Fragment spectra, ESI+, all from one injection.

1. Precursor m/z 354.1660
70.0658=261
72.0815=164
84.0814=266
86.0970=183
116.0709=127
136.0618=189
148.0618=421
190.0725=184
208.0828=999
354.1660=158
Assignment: By mass alone: 148.0618 C6H6N5+, 136.0618 C5H6N5+, 116.0709 C5H10NO2+, 86.0970 C5H12N+, 84.0814 C5H10N+, 72.0815 C4H10N+, 70.0658 C4H8N+. RT 7.8 min.

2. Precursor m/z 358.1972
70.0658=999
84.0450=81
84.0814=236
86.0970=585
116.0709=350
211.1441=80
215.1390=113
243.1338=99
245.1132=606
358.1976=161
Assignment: Fragments: 245.1132 C10H17N2O5+, 86.0970 C5H12N+, 70.0658 C4H8N+. [M+H]+ of C16H27N3O6; a weak lead is Ile-Pro-Glu, CCC(C)C(N)C(=O)N1CCCC1C(=O)NC(CCC(=O)O)C(=O)O or something close to it. RT 7.4 min.

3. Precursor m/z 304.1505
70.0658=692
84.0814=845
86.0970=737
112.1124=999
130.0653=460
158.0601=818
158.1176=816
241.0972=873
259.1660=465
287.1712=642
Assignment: Likely formula C12H21N3O6 ([M+H]+, ion C12H22N3O6+). This scan alone may not settle the call. RT 7.7 min.
Chance of each structure for C12H21N3O6 [M+H]+: Asp-Gly-Leu, CC(C)CC(NC(=O)CNC(=O)C(N)CC(=O)O)C(=O)O (0.13); Asp-Gly-Ile, CCC(C)C(NC(=O)CNC(=O)C(N)CC(=O)O)C(=O)O (0.07); other (0.80)

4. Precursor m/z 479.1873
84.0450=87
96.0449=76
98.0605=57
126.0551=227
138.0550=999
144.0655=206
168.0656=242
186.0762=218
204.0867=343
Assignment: Fragments: 204.0867 C8H14NO5+, 138.0550 C7H8NO2+. [M+H-H2O]+ of C19H32N2O13; probably (NAG)(NAM)-None, CC(=O)NC1C(OC2C(CO)OC(O)C(NC(C)=O)C2OC(C)C(=O)O)OC(CO)C(O)C1O or a near isomer. Class: Organooxygen compounds. RT 7.0 min.
Chance of each structure: (NAG)(NAM)-None, CC(=O)NC1C(OC2C(CO)OC(O)C(NC(C)=O)C2OC(C)C(=O)O)OC(CO)C(O)C1O as [M+H-H2O]+ (0.24); (NAG)(anNAM)-None, CC(=O)NC1C(OC2C3COC(O3)C(NC(C)=O)C2OC(C)C(=O)O)OC(CO)C(O)C1O as [M+H]+ (0.07); beta-MurNAc-(1->4)-GlcpNAc, CC(=O)NC1C(O)OC(CO)C(OC2OC(CO)C(O)C(OC(C)C(=O)O)C2NC(C)=O)C1O as [M+H-H2O]+ (0.07); CC(=O)NC1C(OC(=O)C(C)OC2C(O)C(CO)OC(O)C2NC(C)=O)OC(CO)C(O)C1O as [M+H-H2O]+ (0.03); other (0.59)

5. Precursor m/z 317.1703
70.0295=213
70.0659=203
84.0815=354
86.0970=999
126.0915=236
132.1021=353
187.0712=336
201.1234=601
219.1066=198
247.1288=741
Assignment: Candidate ion formulas, none certain: C14H25N2O6+ (score 0.52, explains 83%). The first would be C14H24N2O6 as [M+H]+. If C14H25N2O6+: fragment formulas: 247.1288 C10H19N2O5+, 86.0970 C5H12N+. RT 6.4 min.

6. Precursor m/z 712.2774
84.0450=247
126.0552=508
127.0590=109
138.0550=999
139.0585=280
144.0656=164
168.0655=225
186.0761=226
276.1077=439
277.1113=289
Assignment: By mass alone: 168.0655 C8H10NO3+, 144.0656 C6H10NO3+, 138.0550 C7H8NO2+, 126.0552 C6H8NO2+, 84.0450 C4H6NO+. RT 6.2 min.

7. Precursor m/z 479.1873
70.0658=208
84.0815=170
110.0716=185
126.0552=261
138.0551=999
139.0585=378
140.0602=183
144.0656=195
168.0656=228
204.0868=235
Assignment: Assigned ions: 204.0868 C8H14NO5+, 168.0656 C8H10NO3+, 138.0551 C7H8NO2+, 126.0552 C6H8NO2+. [M+H-H2O]+ of C19H32N2O13; probably (NAG)(NAM)-None, CC(=O)NC1C(OC2C(CO)OC(O)C(NC(C)=O)C2OC(C)C(=O)O)OC(CO)C(O)C1O or a near isomer. Class: Organooxygen compounds. RT 7.2 min.
Chance of each structure: (NAG)(NAM)-None, CC(=O)NC1C(OC2C(CO)OC(O)C(NC(C)=O)C2OC(C)C(=O)O)OC(CO)C(O)C1O as [M+H-H2O]+ (0.07); (NAG)(anNAM)-None, CC(=O)NC1C(OC2C3COC(O3)C(NC(C)=O)C2OC(C)C(=O)O)OC(CO)C(O)C1O as [M+H]+ (0.04); other (0.89)

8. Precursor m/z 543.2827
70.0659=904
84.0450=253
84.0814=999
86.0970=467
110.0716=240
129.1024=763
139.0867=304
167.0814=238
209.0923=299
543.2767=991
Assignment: By mass alone: 139.0867 C7H11N2O+, 129.1024 C6H13N2O+, 110.0716 C5H8N3+, 86.0970 C5H12N+, 84.0814 C5H10N+, 84.0450 C4H6NO+. RT 7.5 min.

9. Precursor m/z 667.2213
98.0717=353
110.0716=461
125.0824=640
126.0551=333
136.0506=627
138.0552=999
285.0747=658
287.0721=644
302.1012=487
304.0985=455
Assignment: By mass alone: 138.0552 C7H8NO2+, 126.0551 C6H8NO2+, 125.0824 C5H9N4+, 110.0716 C5H8N3+, 98.0717 C4H8N3+. RT 7.3 min.

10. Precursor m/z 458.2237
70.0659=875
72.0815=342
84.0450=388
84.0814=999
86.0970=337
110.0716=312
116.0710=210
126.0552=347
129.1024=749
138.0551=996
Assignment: By mass alone: 138.0551 C7H8NO2+, 129.1024 C6H13N2O+, 126.0552 C6H8NO2+, 110.0716 C5H8N3+, 86.0970 C5H12N+, 84.0814 C5H10N+, 84.0450 C4H6NO+, 72.0815 C4H10N+. RT 7.3 min.

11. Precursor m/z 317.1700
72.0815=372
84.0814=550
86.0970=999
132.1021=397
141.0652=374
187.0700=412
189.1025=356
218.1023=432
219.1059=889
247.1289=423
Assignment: By mass alone: 132.1021 C6H14NO2+, 86.0970 C5H12N+, 84.0814 C5H10N+, 72.0815 C4H10N+. RT 6.3 min.

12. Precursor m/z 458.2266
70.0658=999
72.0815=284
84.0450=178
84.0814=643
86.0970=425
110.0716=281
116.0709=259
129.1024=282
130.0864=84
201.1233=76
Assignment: By mass alone: 129.1024 C6H13N2O+, 116.0709 C5H10NO2+, 110.0716 C5H8N3+, 86.0970 C5H12N+, 84.0814 C5H10N+, 84.0450 C4H6NO+, 72.0815 C4H10N+, 70.0658 C4H8N+. Candidate ion formulas, none certain: C22H33N3NaO6+ (score 0.09, explains 100%). RT 7.6 min.

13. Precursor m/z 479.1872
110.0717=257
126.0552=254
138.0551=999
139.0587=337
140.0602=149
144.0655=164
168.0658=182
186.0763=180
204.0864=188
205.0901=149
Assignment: Main product ions: 204.0864 C8H14NO5+, 186.0763 C8H12NO4+, 168.0658 C8H10NO3+, 144.0655 C6H10NO3+, 138.0551 C7H8NO2+, 126.0552 C6H8NO2+. [M+H-H2O]+ of C19H32N2O13; probably (NAG)(NAM)-None, CC(=O)NC1C(OC2C(CO)OC(O)C(NC(C)=O)C2OC(C)C(=O)O)OC(CO)C(O)C1O or a near isomer. Class: Organooxygen compounds. RT 7.1 min.
Chance of each structure: (NAG)(NAM)-None, CC(=O)NC1C(OC2C(CO)OC(O)C(NC(C)=O)C2OC(C)C(=O)O)OC(CO)C(O)C1O as [M+H-H2O]+ (0.07); (NAG)(anNAM)-None, CC(=O)NC1C(OC2C3COC(O3)C(NC(C)=O)C2OC(C)C(=O)O)OC(CO)C(O)C1O as [M+H]+ (0.04); other (0.89)

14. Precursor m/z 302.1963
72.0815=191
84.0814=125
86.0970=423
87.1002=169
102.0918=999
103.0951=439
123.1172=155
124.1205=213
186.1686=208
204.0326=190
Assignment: Tentatively CC1(C)CC(OC(=O)CCC(=O)O)CC(C)(C)N1CCO (C15H27NO5, [M+H]+). This scan alone may not settle the call. RT 6.1 min.
Chance of each structure for C15H27NO5 [M+H]+: CC1(C)CC(OC(=O)CCC(=O)O)CC(C)(C)N1CCO (0.57); CCON1C(C)(C)CC(OC(=O)CCC(=O)O)CC1(C)C (0.04); other (0.39)

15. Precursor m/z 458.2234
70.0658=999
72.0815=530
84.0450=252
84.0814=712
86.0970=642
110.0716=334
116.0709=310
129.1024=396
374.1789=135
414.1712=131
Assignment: By mass alone: 129.1024 C6H13N2O+, 116.0709 C5H10NO2+, 110.0716 C5H8N3+, 86.0970 C5H12N+, 84.0814 C5H10N+, 84.0450 C4H6NO+, 72.0815 C4H10N+, 70.0658 C4H8N+. RT 7.6 min.

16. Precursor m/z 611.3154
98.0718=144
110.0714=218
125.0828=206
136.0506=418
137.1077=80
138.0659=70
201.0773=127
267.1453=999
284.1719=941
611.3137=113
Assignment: By mass alone: 138.0659 C6H8N3O+, 137.1077 C8H13N2+, 125.0828 C5H9N4+, 110.0714 C5H8N3+, 98.0718 C4H8N3+. Candidate ion formulas, none certain: C26H43N8O9+ (score 0.09, explains 91%). RT 6.7 min.

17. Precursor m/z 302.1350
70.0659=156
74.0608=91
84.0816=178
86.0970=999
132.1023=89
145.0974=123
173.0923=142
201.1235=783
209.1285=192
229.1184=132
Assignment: Precursor loses C5H7NO3 to 173.0923. By mass alone: 173.0923 C7H13N2O3+, 145.0974 C6H13N2O2+, 132.1023 C6H14NO2+, 86.0970 C5H12N+. Candidate ion formulas, none certain: C12H20N3O6+ (score 0.35, explains 85%). RT 6.6 min.

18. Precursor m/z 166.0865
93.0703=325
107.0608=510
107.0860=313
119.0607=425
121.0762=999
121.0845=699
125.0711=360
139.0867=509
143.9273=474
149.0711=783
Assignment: Peaks explained: 107.0860 C8H11+, 93.0703 C7H9+. Likely formula C9H11NO2 ([M+H]+, ion C9H12NO2+). Much of the strong signal is not assigned to this ion. RT 6.6 min.

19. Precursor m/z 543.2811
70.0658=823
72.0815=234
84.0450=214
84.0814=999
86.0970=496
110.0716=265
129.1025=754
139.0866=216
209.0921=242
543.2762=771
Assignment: By mass alone: 139.0866 C7H11N2O+, 129.1025 C6H13N2O+, 110.0716 C5H8N3+, 86.0970 C5H12N+, 84.0814 C5H10N+, 84.0450 C4H6NO+, 72.0815 C4H10N+, 70.0658 C4H8N+. Candidate ion formulas, none certain: C28H39N4O7+ (score 0.37, explains 94%). RT 7.5 min.

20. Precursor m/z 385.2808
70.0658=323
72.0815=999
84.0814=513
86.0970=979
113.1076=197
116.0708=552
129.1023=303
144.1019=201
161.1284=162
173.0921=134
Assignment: By mass alone: 144.1019 C7H14NO2+, 129.1023 C6H13N2O+, 116.0708 C5H10NO2+, 113.1076 C6H13N2+, 86.0970 C5H12N+, 84.0814 C5H10N+, 72.0815 C4H10N+, 70.0658 C4H8N+. Candidate ion formulas, none certain: C19H37N4O4+ (score 0.50, explains 90%). RT 7.7 min.

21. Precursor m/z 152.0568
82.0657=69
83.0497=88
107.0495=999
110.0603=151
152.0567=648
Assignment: Composition C5H6N5O+; not identified further. Much of the strong signal is not assigned to this ion. RT 6.3 min.

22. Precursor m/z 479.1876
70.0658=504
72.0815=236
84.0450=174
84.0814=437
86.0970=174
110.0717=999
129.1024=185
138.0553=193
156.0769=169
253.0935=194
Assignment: Composition C19H31N2O12+; not identified further. This scan alone may not settle the call. RT 7.4 min.

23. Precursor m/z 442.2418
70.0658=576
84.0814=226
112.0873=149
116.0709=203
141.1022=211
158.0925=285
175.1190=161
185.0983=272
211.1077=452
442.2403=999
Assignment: By mass alone: 158.0925 C6H12N3O2+, 141.1022 C7H13N2O+, 116.0709 C5H10NO2+, 112.0873 C5H10N3+, 84.0814 C5H10N+, 70.0658 C4H8N+. RT 7.3 min.

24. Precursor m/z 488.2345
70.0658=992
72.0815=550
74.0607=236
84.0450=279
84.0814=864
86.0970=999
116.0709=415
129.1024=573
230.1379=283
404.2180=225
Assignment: Likely formula C20H33N5O9 ([M+H]+, ion C20H34N5O9+). This scan alone may not settle the call. RT 7.7 min.
Chance of each structure for C20H33N5O9 [M+H]+: CC(C)CC(NC(=O)CN)C(=O)N1CC(O)CC1C(=O)NCC(=O)NC(CCC(=O)O)C(=O)O (0.29); CCC(C)C(NC(=O)CN)C(=O)N1CC(O)CC1C(=O)NCC(=O)NC(CCC(=O)O)C(=O)O (in silico) (0.03); other (0.68)

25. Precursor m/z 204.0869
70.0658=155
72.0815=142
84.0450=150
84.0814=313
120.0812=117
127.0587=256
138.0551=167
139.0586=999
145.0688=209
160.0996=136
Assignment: Fragments: 138.0551 C7H8NO2+, 84.0814 C5H10N+. Composition C8H14NO5+; not identified further. May be an in-source fragment. RT 7.2 min.

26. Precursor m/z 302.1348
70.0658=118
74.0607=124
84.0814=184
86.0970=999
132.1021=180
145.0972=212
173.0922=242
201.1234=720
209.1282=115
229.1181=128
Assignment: Precursor loses C5H7NO3 to 173.0922. Candidate ion formulas, none certain: C12H20N3O6+ (score 0.74, explains 94%). The first would be C12H19N3O6 as [M+H]+. If C12H20N3O6+: fragment formulas: 201.1234 C9H17N2O3+, 173.0922 C7H13N2O3+, 145.0972 C6H13N2O2+, 132.1021 C6H14NO2+, 86.0970 C5H12N+, 84.0814 C5H10N+. RT 6.5 min.

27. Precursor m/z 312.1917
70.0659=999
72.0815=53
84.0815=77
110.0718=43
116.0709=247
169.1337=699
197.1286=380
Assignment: Fragments: 169.1337 C9H17N2O+, 70.0659 C4H8N+. [M+H]+ of C15H25N3O4; a weak lead is Pro-Val-Pro, CC(C)C(NC(=O)C1CCCN1)C(=O)N1CCCC1C(=O)O or something close to it. Class: Carboxylic acids and derivatives. RT 7.1 min.
Chance of each structure for C15H25N3O4 [M+H]+: Pro-Val-Pro, CC(C)C(NC(=O)C1CCCN1)C(=O)N1CCCC1C(=O)O (0.63); Val-pro-pro, CC(C)C(N)C(=O)N1CCCC1C(=O)N1CCCC1C(=O)O (0.06); other (0.31)

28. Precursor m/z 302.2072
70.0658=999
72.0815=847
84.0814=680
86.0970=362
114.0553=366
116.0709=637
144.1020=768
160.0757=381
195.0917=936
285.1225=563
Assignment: Likely formula C14H27N3O4 ([M+H]+, ion C14H28N3O4+). This scan alone may not settle the call. RT 7.8 min.

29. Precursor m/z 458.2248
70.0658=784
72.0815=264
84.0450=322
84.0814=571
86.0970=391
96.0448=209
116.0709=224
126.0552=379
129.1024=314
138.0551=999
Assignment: Tentative composition C19H32N5O8+. This ion alone may not settle the call. RT 7.5 min.

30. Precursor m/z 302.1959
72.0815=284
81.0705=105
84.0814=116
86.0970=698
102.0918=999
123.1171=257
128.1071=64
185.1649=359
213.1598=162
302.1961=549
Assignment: Fragment formulas: 102.0918 C5H12NO+, 86.0970 C5H12N+. Tentative composition C15H28NO5+. RT 6.1 min.
Chance of each structure for C15H27NO5 [M+H]+: CC1(C)CC(OC(=O)CCC(=O)O)CC(C)(C)N1CCO (0.18); CCON1C(C)(C)CC(OC(=O)CCC(=O)O)CC1(C)C (0.05); other (0.77)

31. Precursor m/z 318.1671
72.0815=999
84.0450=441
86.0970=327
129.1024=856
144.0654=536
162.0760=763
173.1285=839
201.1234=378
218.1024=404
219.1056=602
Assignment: Likely formula C13H23N3O6 ([M+H]+, ion C13H24N3O6+). This scan alone may not settle the call. RT 5.9 min.

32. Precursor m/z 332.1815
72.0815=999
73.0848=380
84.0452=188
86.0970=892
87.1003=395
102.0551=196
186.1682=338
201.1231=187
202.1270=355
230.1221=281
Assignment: Assigned ions: 102.0551 C4H8NO2+, 86.0970 C5H12N+, 84.0452 C4H6NO+, 72.0815 C4H10N+. Likely formula C14H25N3O6 ([M+H]+, ion C14H26N3O6+). RT 6.6 min.

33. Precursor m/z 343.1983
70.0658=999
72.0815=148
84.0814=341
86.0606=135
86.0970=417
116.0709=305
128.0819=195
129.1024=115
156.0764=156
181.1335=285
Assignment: Fragments: 86.0970 C5H12N+, 84.0814 C5H10N+, 70.0658 C4H8N+. Likely formula C15H26N4O5 ([M+H]+, ion C15H27N4O5+). RT 7.6 min.

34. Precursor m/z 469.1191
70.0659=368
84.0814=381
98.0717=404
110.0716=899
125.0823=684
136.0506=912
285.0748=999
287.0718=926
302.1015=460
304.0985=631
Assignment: By mass alone: 125.0823 C5H9N4+, 110.0716 C5H8N3+, 98.0717 C4H8N3+, 84.0814 C5H10N+. RT 7.1 min.

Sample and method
Sample origin: Streptomyces cattleya
Instrument: Q Exactive
Genotype: wild type
Extract: PBS
Medium: R5A
Project: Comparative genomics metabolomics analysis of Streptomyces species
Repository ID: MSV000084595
